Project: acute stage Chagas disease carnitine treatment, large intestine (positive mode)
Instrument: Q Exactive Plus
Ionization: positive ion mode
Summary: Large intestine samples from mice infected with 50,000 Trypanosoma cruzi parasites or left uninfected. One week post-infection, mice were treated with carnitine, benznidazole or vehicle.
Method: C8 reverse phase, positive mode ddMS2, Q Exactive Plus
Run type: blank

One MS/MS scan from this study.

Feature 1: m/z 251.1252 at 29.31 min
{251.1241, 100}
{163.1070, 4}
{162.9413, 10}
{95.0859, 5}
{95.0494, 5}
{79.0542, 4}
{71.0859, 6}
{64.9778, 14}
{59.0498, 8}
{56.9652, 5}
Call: Ion formula probably C12H20NaO4+. The call may need more than this one scan.
